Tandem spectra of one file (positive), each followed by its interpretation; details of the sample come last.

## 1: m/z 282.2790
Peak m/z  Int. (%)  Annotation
81.070  26  C6H9+
83.086  43  C6H11+
95.086  31  C7H11+
97.101  47  C7H13+
111.117  23  C8H15+
121.101  25  C9H13+
135.117  30  C10H15+
247.242  38  C18H31+
265.253  32  C18H33O+
282.279  100  precursor
Interpretation: A weak lead: FA 18:1 amide, C18H35NO, [M+H]+. Observed at 3 s.

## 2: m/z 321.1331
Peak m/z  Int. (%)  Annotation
159.117  45  C12H15+
173.096  50  C12H13O+
215.107  55  C14H15O2+
229.122  60  C15H17O2+
257.155  62
275.128  56  C16H19O4+
275.162  49
303.124  62  C17H19O5+
303.159  87
321.135  100  precursor
Interpretation: Likely formula C17H20O6 ([M+H]+, ion C17H21O6+). Observed at 5 s.

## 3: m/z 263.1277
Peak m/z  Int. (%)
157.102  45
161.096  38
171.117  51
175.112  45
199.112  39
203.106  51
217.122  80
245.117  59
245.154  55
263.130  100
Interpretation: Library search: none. No confident formula. Precursor loses H2O to 245.117, CH2O2 to 217.122, C2H4O2 to 203.106, CH2O2 + H2O to 199.112. Fragments with one fitting formula: 171.117 C13H15+, 157.102 C12H13+. Observed at 9 s.

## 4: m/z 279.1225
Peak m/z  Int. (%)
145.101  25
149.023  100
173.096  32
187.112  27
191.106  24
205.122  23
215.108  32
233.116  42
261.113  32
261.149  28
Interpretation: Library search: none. No confident formula. Precursor loses H2O to 261.113, CH2O2 to 233.116, CH2O2 + H2O to 215.108, C2H2O3 to 205.122. Fragments with one fitting formula: 145.101 C11H13+. Observed at 11 s.

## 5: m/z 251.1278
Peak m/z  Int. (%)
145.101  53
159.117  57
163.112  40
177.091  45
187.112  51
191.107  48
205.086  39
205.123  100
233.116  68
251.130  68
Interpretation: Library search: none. No confident formula. Precursor loses CH2O2 to 205.123, C2H6O to 205.086, C2H4O2 to 191.107, CH2O2 + H2O to 187.112. Fragments with one fitting formula: 163.112 C11H15O+, 159.117 C12H15+, 145.101 C11H13+. Observed at 15 s.

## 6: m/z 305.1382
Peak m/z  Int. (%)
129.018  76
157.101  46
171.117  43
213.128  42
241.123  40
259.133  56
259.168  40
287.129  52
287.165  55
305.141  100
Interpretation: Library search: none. No confident formula. Precursor loses CH2O2 to 259.133, CH2O2 + H2O to 241.123. Fragments with one fitting formula: 171.117 C13H15+, 157.101 C12H13+, 129.018 C5H5O4+. Observed at 16 s.

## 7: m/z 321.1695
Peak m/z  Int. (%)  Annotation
171.116  43  C13H15+
187.112  49  C13H15O+
215.108  53  C14H15O2+
257.117  44  C16H17O3+
257.154  65  C17H21O2+
275.129  50  C16H19O4+
275.162  49
303.124  64
303.160  100  C18H23O4+
321.171  88  precursor
Interpretation: Likely formula C18H24O5 ([M+H]+, ion C18H25O5+). Observed at 18 s.

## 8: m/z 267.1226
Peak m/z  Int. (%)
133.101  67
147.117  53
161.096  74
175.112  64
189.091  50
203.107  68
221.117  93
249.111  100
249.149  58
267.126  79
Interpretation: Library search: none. No confident formula. Precursor loses H2O to 249.111, CH2O2 to 221.117, CH2O2 + H2O to 203.107. Fragments with one fitting formula: 147.117 C11H15+, 133.101 C10H13+. Observed at 25 s.

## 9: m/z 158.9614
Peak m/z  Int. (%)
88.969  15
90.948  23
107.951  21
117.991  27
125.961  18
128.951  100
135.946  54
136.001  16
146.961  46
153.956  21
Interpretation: Reads as inorganic or metal-containing ion. Observed at 32 s.

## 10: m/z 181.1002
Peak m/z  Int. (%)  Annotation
96.995  12
117.055  2
120.048  9  C4H10NOS+
121.101  3
138.058  6  C4H12NO2S+
145.079  21  C6H13N2S+
146.063  100  C6H12NOS+
163.090  5  C6H15N2OS+
164.074  89  C6H14NO2S+
181.100  25  precursor
Interpretation: Likely formula C6H16N2O2S ([M+H]+, ion C6H17N2O2S+). Observed at 33 s.

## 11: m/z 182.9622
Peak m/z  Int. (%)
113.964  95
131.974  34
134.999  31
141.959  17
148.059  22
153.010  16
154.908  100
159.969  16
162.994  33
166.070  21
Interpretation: Reads as inorganic or metal-containing ion. This scan alone may not settle the call. Observed at 33 s.

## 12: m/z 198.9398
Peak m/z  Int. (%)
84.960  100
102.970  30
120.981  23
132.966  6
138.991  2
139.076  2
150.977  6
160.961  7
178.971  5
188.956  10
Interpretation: Reads as inorganic or metal-containing ion. Observed at 33 s.

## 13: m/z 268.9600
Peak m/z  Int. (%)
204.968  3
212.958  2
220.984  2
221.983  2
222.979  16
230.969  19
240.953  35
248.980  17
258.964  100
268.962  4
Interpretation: Reads as inorganic or metal-containing ion. Observed at 34 s.

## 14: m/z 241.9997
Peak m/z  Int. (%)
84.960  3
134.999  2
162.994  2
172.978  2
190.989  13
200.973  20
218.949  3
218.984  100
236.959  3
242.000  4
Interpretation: Reads as inorganic or metal-containing ion. Observed at 34 s.

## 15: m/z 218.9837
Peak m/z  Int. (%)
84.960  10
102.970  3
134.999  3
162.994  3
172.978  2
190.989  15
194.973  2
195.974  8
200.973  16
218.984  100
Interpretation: Likely calcium adduct ion: CaC8H5NO4+. Observed at 34 s.

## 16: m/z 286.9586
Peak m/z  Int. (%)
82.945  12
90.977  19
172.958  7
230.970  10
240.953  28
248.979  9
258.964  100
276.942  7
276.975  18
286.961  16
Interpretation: Reads as inorganic or metal-containing ion. Observed at 35 s.

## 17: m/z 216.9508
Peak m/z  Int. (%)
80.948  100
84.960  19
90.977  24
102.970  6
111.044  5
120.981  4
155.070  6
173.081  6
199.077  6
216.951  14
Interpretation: Reads as inorganic or metal-containing ion. Observed at 35 s.

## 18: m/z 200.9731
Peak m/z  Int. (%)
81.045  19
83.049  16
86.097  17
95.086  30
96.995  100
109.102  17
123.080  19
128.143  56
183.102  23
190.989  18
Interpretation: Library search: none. No confident formula. Observed at 36 s.

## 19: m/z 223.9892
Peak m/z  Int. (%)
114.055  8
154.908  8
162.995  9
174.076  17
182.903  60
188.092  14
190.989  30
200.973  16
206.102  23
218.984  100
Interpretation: Reads as inorganic or metal-containing ion. Observed at 36 s.

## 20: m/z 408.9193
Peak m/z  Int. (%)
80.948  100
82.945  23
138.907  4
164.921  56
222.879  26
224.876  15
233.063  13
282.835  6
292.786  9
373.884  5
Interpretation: Reads as inorganic or metal-containing ion. Observed at 37 s.

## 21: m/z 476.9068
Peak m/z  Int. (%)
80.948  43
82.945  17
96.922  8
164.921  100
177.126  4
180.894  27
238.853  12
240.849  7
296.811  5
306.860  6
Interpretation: Reads as inorganic or metal-containing ion. Observed at 37 s.

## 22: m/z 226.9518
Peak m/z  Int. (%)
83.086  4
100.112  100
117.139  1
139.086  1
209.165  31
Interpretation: Likely salt cluster ion: C3H3O6Na4+. This scan alone may not settle the call. Observed at 37 s.

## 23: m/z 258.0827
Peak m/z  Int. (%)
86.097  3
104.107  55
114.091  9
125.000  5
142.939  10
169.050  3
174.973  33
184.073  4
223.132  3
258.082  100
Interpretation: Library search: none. No confident formula. Observed at 38 s.

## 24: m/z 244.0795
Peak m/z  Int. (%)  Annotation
83.086  3
100.076  3
100.112  100
111.044  3
117.139  6
128.071  6  C6H10NO2+
139.087  1
209.165  31
210.149  1
227.175  25
Interpretation: Ion formula probably C8H15NNaO6+. This scan alone may not settle the call. Observed at 39 s.

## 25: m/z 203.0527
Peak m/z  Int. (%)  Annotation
81.070  8
95.086  15
97.065  10
99.044  100  C5H7O2+
99.080  3
113.060  3
113.096  3
123.080  12
141.091  43
203.051  7  precursor
Interpretation: Ion formula probably C6H12NaO6+. This scan alone may not settle the call. Observed at 39 s.

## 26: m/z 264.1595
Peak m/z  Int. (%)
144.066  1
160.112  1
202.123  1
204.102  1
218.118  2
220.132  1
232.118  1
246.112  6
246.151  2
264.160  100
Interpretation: Composition C15H22NO3+; not identified further. Observed at 40 s.

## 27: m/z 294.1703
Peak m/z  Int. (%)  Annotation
85.029  1  C4H5O2+
99.044  1  C5H7O2+
111.044  1  C6H7O2+
234.150  2  C14H20NO2+
244.118  2
248.165  1  C15H22NO2+
262.128  4
276.118  2
276.161  1
294.171  100  precursor
Interpretation: Ion formula probably C16H24NO4+. Observed at 40 s.

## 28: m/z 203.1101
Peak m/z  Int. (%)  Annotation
81.070  10  C6H9+
95.086  15  C7H11+
97.065  11  C6H9O+
99.044  100  C5H7O2+
99.080  3
113.060  3
113.096  3
123.080  12  C8H11O+
141.091  41  C8H13O2+
203.111  26  precursor
Interpretation: Ion formula probably C10H19O2S+. Observed at 40 s.

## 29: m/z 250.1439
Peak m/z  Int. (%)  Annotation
91.054  4  C7H7+
126.055  2  C6H8NO2+
176.107  2  C11H14NO+
190.122  2  C12H16NO+
204.102  2  C12H14NO2+
204.138  2  C13H18NO+
232.097  5
232.134  4  C14H18NO2+
232.152  2
250.144  100  precursor
Interpretation: Composition C14H20NO3+; not identified further. Observed at 41 s.

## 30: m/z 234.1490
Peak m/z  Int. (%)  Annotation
88.076  1  C4H10NO+
136.022  3
136.062  1
173.081  1
176.107  1  C11H14NO+
188.107  2  C12H14NO+
188.143  1  C13H18N+
216.103  4
216.139  2  C14H18NO+
234.149  100  precursor
Interpretation: Composition C14H20NO2+; not identified further. Observed at 41 s.

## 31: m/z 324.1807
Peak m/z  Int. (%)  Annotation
87.044  2  C4H7O2+
112.051  11
130.086  4
138.128  6
192.138  2  C12H18NO+
292.140  4
306.095  2
306.155  4
307.128  3
324.180  100  precursor
Interpretation: Ion formula probably C17H26NO5+. This scan alone may not settle the call. Observed at 43 s.

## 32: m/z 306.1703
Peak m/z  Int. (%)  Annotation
84.081  1  C5H10N+
96.081  1  C6H10N+
112.076  1  C6H10NO+
246.149  1  C15H20NO2+
260.165  1  C16H22NO2+
262.181  1  C16H24NO2+
288.126  3
288.161  3
288.197  1
306.171  100  precursor
Interpretation: Composition C17H24NO4+; not identified further. Observed at 45 s.

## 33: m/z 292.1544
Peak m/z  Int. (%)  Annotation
111.044  2  C6H7O2+
112.076  2  C6H10NO+
114.091  2  C6H12NO+
130.086  2  C6H12NO2+
246.112  2  C14H16NO3+
274.109  4
274.145  3
274.181  2
275.140  1
292.155  100  precursor
Interpretation: Composition C16H22NO4+; not identified further. Observed at 46 s.

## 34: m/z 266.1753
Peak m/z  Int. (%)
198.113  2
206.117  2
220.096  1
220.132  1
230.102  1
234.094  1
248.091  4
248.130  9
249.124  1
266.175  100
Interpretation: Composition C15H24NO3+; not identified further. This scan alone may not settle the call. Observed at 46 s.

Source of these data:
Source given for the study: environmental samples
Acquired on: Q Exactive
Study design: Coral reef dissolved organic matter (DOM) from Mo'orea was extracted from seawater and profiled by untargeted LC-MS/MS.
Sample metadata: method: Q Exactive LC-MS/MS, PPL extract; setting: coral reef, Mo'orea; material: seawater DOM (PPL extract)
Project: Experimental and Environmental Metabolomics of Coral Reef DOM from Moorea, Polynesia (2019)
